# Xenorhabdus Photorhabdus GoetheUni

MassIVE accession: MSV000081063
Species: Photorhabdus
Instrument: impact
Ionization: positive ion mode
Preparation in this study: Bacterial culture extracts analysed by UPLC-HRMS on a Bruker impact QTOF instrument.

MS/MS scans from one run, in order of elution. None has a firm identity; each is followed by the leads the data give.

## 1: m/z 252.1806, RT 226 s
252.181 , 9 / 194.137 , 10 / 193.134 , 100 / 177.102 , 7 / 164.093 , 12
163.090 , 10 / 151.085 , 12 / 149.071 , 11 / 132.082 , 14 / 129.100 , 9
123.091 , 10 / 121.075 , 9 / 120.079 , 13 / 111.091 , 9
Best ion formula, uncertain: C12H22N5O+.
Fragment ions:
  111.091 = C6H11N2+
  120.079 = C8H10N+
  121.075 = C7H9N2+
  123.091 = C7H11N2+
  129.100 = C6H13N2O+
  149.071 = C8H9N2O+
  151.085 = C8H11N2O+
  177.102 = C10H13N2O+
  193.134 = C11H17N2O+
  252.181 = precursor
Ranked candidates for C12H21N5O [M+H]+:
  Arglecin, CC(C)Cc1ncc(CCCNC(=N)N)[nH]c1=O (14%)
  CC(C)C1C(=O)C(CCCNC(=N)N)=NC=C1N (3%)
  other (83%)

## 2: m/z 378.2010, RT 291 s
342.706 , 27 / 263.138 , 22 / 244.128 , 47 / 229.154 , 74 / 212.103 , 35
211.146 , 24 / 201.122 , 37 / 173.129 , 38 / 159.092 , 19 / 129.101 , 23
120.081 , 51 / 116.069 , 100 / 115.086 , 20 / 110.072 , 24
Low-mass fragments fit 116.069 C5H10NO2+, 115.086 C5H11N2O+. No confident formula. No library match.

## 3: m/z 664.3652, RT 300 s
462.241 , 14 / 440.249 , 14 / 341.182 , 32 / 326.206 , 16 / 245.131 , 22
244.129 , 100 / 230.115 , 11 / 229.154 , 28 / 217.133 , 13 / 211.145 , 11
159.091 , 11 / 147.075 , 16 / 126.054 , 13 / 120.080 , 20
No confident formula. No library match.

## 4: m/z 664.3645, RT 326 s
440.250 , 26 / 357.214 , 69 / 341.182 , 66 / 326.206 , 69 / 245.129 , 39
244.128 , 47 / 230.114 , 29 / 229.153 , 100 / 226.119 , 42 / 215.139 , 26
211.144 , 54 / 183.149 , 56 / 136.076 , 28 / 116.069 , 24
Low-mass fragments fit 116.069 C5H10NO2+. No confident formula. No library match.

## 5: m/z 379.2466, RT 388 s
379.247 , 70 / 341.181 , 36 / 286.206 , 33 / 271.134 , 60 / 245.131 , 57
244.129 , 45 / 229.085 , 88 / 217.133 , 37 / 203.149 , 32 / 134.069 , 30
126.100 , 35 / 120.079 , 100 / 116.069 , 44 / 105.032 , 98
Low-mass fragments fit 116.069 C5H10NO2+. Candidate ion formulas, none certain: C23H31N4O+ (score 0.12, explains 71%). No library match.

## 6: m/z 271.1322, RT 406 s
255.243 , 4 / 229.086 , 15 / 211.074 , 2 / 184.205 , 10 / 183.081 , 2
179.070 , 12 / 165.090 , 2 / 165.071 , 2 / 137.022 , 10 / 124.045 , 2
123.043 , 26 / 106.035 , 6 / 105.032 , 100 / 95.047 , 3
Best ion formula, uncertain: C15H20NaO3+.
Fragment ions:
  123.043 = C7H7O2+
  137.022 = C7H5O3+
  179.070 = C10H11O3+

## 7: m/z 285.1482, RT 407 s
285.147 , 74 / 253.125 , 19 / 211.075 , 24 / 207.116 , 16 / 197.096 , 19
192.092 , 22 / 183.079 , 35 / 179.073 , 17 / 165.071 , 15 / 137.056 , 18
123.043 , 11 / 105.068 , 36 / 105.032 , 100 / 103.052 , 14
Best ion formula, uncertain: C18H21O3+.
Fragment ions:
  103.052 = C8H7+
  105.032 = C7H5O+
  105.068 = C8H9+
  123.043 = C7H7O2+
  183.079 = C13H11O+
  197.096 = C14H13O+
  207.116 = C16H15+
  211.075 = C14H11O2+
  285.147 = precursor
Ranked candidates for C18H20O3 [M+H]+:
  2,2-diethoxy-1,2-diphenylethanone, CCOC(OCC)(C(=O)c1ccccc1)c1ccccc1 (38%)
  ethyl 3-hydroxy-2-methyl-3,3-diphenylpropanoate, CCOC(=O)C(C)C(O)(c1ccccc1)c1ccccc1 (5%)
  2-methoxy-1,2-diphenyl-2-propoxyethanone, CCCOC(OC)(C(=O)c1ccccc1)c1ccccc1 (4%)
  other (53%)

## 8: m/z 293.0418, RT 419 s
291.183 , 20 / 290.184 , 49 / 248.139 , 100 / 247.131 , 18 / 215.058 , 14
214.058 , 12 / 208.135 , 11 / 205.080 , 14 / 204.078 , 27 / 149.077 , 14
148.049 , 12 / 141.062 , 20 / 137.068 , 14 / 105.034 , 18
The ion is C15H10NaO5+. This ion alone may not settle the call. Much of the strong signal is not assigned to this ion.

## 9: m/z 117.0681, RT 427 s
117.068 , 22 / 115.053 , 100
Best ion formula, uncertain: C9H9+. Possibly formed in the source.

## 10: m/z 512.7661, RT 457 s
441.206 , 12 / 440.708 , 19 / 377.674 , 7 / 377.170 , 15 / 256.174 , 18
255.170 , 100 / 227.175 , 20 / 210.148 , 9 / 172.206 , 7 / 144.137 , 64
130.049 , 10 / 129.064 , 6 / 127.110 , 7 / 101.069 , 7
Low-mass fragments fit 172.206 C11H26N+, 101.069 C4H9N2O+. No confident formula. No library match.

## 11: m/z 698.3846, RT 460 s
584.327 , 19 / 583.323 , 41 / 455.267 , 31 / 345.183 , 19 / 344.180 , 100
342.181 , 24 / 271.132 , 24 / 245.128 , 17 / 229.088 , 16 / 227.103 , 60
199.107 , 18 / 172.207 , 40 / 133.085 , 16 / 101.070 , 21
Low-mass fragments fit 101.070 C4H9N2O+. No confident formula. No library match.

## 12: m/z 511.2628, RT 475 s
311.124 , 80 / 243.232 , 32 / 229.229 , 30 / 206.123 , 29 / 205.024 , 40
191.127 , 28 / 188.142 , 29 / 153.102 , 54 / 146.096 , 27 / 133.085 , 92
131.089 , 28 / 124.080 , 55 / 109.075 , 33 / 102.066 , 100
Low-mass fragments fit 153.102 C8H13N2O+, 146.096 C10H12N+. No confident formula. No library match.

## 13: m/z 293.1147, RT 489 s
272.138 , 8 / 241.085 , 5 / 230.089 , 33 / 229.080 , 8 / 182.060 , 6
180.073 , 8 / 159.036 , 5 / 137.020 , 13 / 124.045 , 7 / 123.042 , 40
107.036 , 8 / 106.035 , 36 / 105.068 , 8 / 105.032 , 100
Candidate ion formulas, none certain: C11H21N2O5S+ (score 0.09, explains 86%). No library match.

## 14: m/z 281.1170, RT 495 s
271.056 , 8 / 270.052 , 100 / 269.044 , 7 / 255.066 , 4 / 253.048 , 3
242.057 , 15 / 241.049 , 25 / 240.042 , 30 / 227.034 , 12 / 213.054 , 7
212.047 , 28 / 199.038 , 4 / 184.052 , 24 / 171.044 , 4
Likely metal adduct ion.

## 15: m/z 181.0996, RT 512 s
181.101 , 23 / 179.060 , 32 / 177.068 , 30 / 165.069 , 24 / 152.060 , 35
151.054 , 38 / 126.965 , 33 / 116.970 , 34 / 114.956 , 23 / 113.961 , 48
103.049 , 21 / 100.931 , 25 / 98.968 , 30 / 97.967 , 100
Best ion formula, uncertain: C14H13+. Possibly formed in the source. Much of the strong signal is not assigned to this ion.

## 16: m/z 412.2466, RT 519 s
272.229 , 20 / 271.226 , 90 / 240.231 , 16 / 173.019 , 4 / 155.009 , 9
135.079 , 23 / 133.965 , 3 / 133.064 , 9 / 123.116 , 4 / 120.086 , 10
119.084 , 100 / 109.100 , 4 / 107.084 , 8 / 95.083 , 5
A weak lead: LPE 13:0, C18H38NO7P, [M+H]+.
Fragment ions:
  95.083 = C7H11+
  107.084 = C8H11+
  119.084 = C9H11+
  123.116 = C9H15+
  133.064 = C9H9O+
  135.079 = C9H11O+
  155.009 = C3H8O5P+
  240.231 = C15H30NO+
  271.226 = C16H31O3+

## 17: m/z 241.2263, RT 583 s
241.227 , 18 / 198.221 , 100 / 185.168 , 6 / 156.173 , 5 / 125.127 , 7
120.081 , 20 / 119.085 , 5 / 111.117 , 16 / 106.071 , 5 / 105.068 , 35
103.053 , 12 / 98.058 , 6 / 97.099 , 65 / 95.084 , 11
Neutral losses: HNCO to 198.221. Candidate ion formulas, none certain: C14H29N2O+ (score 0.60, explains 74%). Top candidate: [M+H]+ of C14H28N2O. If C14H29N2O+: peaks explained: 198.221 C13H28N+, 156.173 C10H22N+, 120.081 C8H10N+, 119.085 C9H11+, 111.117 C8H15+, 105.068 C8H9+, 103.053 C8H7+, 98.058 C5H8NO+, 97.099 C7H13+, 95.084 C7H11+. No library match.

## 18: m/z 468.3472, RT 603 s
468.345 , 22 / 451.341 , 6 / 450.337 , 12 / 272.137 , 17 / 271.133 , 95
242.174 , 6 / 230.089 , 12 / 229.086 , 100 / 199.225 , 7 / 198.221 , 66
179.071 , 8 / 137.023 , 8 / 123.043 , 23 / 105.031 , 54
Neutral losses: H2O to 450.337. Candidate ion formulas, none certain: C30H46NO3+ (score 0.56, explains 91%); C27H50NO3S+ (score 0.44, explains 89%). If C30H46NO3+: main product ions: 450.337 C30H44NO2+, 271.133 C17H19O3+, 242.174 C13H24NO3+, 229.086 C14H13O3+, 198.221 C13H28N+, 137.023 C7H5O3+, 123.043 C7H7O2+, 105.031 C7H5O+. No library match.

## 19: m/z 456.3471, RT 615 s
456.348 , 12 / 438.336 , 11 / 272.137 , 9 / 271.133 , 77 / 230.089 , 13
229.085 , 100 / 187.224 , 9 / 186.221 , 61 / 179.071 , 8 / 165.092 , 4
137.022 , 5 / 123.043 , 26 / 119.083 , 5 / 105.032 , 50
Neutral losses: H2O to 438.336. Candidate ion formulas, none certain: C29H46NO3+ (score 0.76, explains 82%). Top candidate: [M+H]+ of C29H45NO3. If C29H46NO3+: fragments: 438.336 C29H44NO2+, 271.133 C17H19O3+, 229.085 C14H13O3+, 186.221 C12H28N+, 137.022 C7H5O3+, 123.043 C7H7O2+, 119.083 C9H11+, 105.032 C7H5O+. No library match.

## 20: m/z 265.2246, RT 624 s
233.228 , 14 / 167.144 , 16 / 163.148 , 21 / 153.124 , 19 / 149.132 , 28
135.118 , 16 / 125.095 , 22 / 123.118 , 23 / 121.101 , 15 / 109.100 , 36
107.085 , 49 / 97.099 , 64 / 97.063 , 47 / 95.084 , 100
Low-mass fragments fit 163.148 C12H19+, 149.132 C11H17+, 121.101 C9H13+, 97.099 C7H13+. Candidate ion formulas, none certain: C16H29N2O+ (score 0.21, explains 68%). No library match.

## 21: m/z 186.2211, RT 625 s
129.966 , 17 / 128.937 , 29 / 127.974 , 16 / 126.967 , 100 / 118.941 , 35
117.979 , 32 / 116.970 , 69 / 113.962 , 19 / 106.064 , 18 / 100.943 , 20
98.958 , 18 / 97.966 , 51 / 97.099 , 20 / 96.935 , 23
Best ion formula, uncertain: C12H28N+. Much of the strong signal is not assigned to this ion.

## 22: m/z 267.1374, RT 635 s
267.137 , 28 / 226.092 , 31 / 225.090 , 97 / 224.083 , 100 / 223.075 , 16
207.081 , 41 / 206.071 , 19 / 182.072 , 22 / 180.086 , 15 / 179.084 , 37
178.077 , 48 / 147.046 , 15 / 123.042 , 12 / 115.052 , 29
Reads as calcium adduct ion (CaC15H24Na+).

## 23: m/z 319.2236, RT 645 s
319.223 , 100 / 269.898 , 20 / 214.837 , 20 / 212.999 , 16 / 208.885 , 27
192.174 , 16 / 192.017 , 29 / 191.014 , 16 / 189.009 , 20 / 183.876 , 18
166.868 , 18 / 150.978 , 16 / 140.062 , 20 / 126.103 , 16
The ion is C18H32NaO3+. This ion alone may not settle the call. Much of the strong signal is not assigned to this ion.

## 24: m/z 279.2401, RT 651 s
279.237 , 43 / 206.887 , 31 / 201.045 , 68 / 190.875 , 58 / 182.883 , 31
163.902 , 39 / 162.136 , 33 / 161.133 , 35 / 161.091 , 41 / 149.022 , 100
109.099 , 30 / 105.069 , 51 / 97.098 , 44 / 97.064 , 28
No confident formula. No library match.

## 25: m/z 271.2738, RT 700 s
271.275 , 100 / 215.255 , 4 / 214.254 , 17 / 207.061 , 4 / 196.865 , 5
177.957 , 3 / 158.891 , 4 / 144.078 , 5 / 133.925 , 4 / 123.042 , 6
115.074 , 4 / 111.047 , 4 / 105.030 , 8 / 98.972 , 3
No confident formula. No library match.

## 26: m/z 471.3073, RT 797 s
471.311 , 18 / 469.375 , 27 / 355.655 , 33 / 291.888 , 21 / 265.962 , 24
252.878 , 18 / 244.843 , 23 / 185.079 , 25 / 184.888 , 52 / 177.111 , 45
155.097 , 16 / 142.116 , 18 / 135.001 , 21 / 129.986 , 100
No confident formula. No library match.
